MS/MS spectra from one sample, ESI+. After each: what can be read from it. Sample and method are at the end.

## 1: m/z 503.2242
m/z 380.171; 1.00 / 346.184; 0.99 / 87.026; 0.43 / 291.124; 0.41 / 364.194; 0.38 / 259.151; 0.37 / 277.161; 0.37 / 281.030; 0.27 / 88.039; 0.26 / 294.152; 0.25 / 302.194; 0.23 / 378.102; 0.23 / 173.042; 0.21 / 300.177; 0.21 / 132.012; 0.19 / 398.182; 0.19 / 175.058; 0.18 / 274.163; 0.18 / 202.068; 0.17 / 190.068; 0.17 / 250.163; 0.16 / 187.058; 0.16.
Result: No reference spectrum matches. Formula: undetermined. Small ions: 88.039 C3H6NO2+. Elutes at 245 s.

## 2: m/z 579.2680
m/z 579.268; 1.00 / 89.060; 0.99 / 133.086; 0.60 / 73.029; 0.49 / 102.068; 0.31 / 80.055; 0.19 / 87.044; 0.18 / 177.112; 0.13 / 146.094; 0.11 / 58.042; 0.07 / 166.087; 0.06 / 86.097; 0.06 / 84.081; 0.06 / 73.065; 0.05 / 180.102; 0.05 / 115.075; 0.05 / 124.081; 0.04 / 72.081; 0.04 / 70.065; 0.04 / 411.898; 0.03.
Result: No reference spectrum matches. Formula: undetermined. Small ions: 166.087 C9H12NO2+, 133.086 C6H13O3+, 115.075 C6H11O2+, 89.060 C4H9O2+, 87.044 C4H7O2+, 86.097 C5H12N+, 84.081 C5H10N+, 73.065 C4H9O+, 73.029 C3H5O2+. Possible markers: 133.086 (polyethylene glycol unit), 89.060 (polyethylene glycol unit). Elutes at 246 s.

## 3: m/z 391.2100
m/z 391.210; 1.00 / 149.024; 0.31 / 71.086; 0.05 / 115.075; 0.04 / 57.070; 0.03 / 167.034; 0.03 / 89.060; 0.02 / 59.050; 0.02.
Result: Likely formula C22H30O6 ([M+H]+, ion C22H31O6+). Class: Steroids and steroid derivatives. This scan alone may not settle the call. Elutes at 246 s.
Fragment ions: m/z 57.070 C4H9+ | m/z 59.050 C3H7O+ | m/z 71.086 C5H11+ | m/z 115.075 C6H11O2+ | m/z 149.024 C8H5O3+ | m/z 167.034 C8H7O4+ | m/z 391.210 C22H31O6+ precursor
Candidates for C22H30O6 [M+H]+, with the chance of each: 0.28 CC1CC2C(C(O)CC3(C)C2CCC3(O)C(=O)C(O)O)C2(C)C=CC(=O)C=C12 | 0.05 CC1CC2C(C(O)CC3(C)C2CC(O)C3(O)C(=O)CO)C2(C)C=CC(=O)C=C12 | 0.03 CC1(O)CC2C(C(O)CC3(C)C2CCC3(O)C(=O)CO)C2(C)C=CC(=O)C=C12 | 0.64 something else

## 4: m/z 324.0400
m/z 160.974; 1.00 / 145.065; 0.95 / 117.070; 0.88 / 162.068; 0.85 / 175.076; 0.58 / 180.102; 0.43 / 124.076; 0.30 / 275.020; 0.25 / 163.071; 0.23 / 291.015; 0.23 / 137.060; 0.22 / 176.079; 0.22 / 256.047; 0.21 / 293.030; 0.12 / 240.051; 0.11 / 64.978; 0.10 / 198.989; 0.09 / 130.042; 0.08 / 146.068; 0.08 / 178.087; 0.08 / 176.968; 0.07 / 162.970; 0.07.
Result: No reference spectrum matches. Formula: undetermined. Small ions: 124.076 C7H10NO+, 117.070 C9H9+. Elutes at 248 s.

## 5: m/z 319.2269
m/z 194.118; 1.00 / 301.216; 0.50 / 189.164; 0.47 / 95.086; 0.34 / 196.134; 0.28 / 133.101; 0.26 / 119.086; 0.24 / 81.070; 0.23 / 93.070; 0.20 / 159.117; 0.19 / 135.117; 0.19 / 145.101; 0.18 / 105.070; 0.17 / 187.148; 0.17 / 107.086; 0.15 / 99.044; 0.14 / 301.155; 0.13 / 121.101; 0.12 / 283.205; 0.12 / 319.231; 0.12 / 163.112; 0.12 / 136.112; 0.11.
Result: Composition C20H31O3+; not identified further. Elutes at 249 s.
Fragment ions: m/z 81.070 C6H9+ | m/z 93.070 C7H9+ | m/z 95.086 C7H11+ | m/z 99.044 C5H7O2+ | m/z 105.070 C8H9+ | m/z 107.086 C8H11+ | m/z 119.086 C9H11+ | m/z 121.101 C9H13+ | m/z 133.101 C10H13+ | m/z 135.117 C10H15+ | m/z 145.101 C11H13+ | m/z 159.117 C12H15+ | m/z 163.112 C11H15O+ | m/z 187.148 C14H19+ | m/z 189.164 C14H21+ | m/z 283.205 C20H27O+ (loss of 2 H2O) | m/z 301.216 C20H29O2+ (loss of H2O) | m/z 319.231 C20H31O3+ precursor

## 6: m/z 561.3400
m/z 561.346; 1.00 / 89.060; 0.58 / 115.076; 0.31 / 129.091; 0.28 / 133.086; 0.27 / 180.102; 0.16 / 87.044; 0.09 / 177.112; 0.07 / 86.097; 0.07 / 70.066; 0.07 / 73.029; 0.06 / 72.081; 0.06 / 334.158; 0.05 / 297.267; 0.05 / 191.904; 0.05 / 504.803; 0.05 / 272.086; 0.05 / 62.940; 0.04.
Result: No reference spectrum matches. Formula: undetermined. Small ions: 133.086 C6H13O3+, 129.091 C7H13O2+, 115.076 C6H11O2+, 89.060 C4H9O2+, 87.044 C4H7O2+, 86.097 C5H12N+, 73.029 C3H5O2+, 72.081 C4H10N+, 70.066 C4H8N+. Possible markers: 133.086 (polyethylene glycol unit), 89.060 (polyethylene glycol unit). Elutes at 250 s.

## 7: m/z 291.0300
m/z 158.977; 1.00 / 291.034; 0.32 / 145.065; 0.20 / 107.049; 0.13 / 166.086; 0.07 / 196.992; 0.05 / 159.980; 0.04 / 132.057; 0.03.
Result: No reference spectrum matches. Formula candidates: C11H13Cl2N2O3+, score 0.43. Small ions: 107.049 C7H7O+. Elutes at 251 s.

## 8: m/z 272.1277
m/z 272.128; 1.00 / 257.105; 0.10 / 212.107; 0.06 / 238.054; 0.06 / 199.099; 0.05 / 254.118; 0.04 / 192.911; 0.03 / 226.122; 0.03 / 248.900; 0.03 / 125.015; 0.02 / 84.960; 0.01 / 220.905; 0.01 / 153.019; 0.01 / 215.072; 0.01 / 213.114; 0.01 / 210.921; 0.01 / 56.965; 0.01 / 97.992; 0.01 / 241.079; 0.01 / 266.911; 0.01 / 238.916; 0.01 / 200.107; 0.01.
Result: Likely formula C16H17NO3 ([M+H]+, ion C16H18NO3+). Elutes at 251 s.
Fragment ions: m/z 199.099 C13H13NO+• | m/z 200.107 C13H14NO+ (loss of C3H4O2) | m/z 212.107 C14H14NO+ (loss of C2H4O2) | m/z 213.114 C14H15NO+• | m/z 226.122 C15H16NO+ (loss of CH2O2) | m/z 254.118 C16H16NO2+ (loss of H2O) | m/z 257.105 C15H15NO3+• | m/z 272.128 C16H18NO3+ precursor
Candidates for C16H17NO3 [M+H]+, with the chance of each: 0.14 Illudinine, COc1c2c(c(C(=O)O)c3ccncc13)CC(C)(C)C2 | 0.86 something else

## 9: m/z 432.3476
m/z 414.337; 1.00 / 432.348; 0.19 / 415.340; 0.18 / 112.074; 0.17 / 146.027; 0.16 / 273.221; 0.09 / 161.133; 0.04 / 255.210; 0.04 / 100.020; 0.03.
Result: Likely formula C27H45NO3 ([M+H]+, ion C27H46NO3+). Class: Steroids and steroid derivatives. This scan alone may not settle the call. Elutes at 259 s.
Fragment ions: m/z 161.133 C12H17+ | m/z 273.221 C19H29O+ | m/z 414.337 C27H44NO2+ (loss of H2O) | m/z 432.348 C27H46NO3+ precursor
Candidates for C27H45NO3 [M+H]+, with the chance of each: 0.07 CC1CNC2(OC3CC4C5CCC6CC(O)CCC6(C)C5CCC4(C)C3C2C)C(O)C1 | 0.03 CC1CNC2C(C)C3C(CC4C5CCC6CC(O)CCC6(C)C5CCC43C)OC2(O)C1 | 0.03 CC1CNC2(CC1O)OC1CC3C4CCC5CC(O)CCC5(C)C4CCC3(C)C1C2C | 0.87 something else

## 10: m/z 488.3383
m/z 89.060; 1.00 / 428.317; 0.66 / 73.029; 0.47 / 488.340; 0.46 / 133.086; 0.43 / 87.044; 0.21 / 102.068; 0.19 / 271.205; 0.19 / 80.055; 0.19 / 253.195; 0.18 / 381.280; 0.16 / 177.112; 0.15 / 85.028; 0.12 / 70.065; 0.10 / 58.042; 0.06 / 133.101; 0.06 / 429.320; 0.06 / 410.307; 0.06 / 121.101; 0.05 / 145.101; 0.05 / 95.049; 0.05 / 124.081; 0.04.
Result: Best ion formula, uncertain: C29H46NO5+. This scan alone may not settle the call. Elutes at 261 s.
Fragment ions: m/z 70.065 C4H8N+ | m/z 73.029 C3H5O2+ | m/z 85.028 C4H5O2+ | m/z 87.044 C4H7O2+ | m/z 95.049 C6H7O+ | m/z 121.101 C9H13+ | m/z 133.101 C10H13+ | m/z 145.101 C11H13+ | m/z 253.195 C19H25+ | m/z 271.205 C19H27O+ | m/z 381.280 C26H37O2+ | m/z 410.307 C27H40NO2+ (loss of C2H6O3) | m/z 428.317 C27H42NO3+ (loss of C2H4O2) | m/z 488.340 C29H46NO5+ precursor

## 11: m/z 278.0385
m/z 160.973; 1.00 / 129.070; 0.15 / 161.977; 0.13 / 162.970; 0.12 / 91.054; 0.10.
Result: Reads as inorganic or metal-containing ion. Elutes at 265 s.

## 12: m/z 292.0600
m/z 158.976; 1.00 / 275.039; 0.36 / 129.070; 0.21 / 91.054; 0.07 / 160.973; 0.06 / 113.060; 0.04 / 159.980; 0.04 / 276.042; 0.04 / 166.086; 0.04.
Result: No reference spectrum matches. Formula: undetermined. Small ions: 129.070 C10H9+, 91.054 C7H7+. Elutes at 266 s.

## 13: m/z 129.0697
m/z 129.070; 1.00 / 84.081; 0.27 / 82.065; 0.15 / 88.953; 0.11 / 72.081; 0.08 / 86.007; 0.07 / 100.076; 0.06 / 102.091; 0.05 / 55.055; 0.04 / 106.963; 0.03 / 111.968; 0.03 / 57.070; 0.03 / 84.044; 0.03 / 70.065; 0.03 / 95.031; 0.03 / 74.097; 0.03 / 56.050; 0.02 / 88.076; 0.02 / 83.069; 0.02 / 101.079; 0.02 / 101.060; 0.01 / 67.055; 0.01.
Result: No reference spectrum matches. Formula: undetermined. Small ions: 55.055 C4H7+. Elutes at 266 s.

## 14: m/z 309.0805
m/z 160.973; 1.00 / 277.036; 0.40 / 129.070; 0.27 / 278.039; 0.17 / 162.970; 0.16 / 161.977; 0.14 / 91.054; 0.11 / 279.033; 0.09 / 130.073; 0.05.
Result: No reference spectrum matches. Formula: undetermined. Small ions: 129.070 C10H9+, 91.054 C7H7+. Elutes at 270 s.

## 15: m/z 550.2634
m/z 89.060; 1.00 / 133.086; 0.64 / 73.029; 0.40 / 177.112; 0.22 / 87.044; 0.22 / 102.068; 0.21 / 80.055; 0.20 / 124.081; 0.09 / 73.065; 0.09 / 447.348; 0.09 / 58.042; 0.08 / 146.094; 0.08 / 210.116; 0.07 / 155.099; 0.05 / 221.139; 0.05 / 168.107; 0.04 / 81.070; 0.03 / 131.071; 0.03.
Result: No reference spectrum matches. Formula: undetermined. Small ions: 133.086 C6H13O3+, 89.060 C4H9O2+, 87.044 C4H7O2+, 73.065 C4H9O+, 73.029 C3H5O2+. Possible markers: 133.086 (polyethylene glycol unit), 89.060 (polyethylene glycol unit). Elutes at 290 s.

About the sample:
Source: Homo sapiens
Mass spectrometer: Q Exactive
Preparation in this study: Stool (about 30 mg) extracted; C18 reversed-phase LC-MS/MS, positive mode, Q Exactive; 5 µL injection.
This injection: clinical group: inflammatory bowel disease; method: C18 reversed-phase, positive mode, Q Exactive; material: feces
Dataset: SEED - Hyperbaric
Keywords: stool
MassIVE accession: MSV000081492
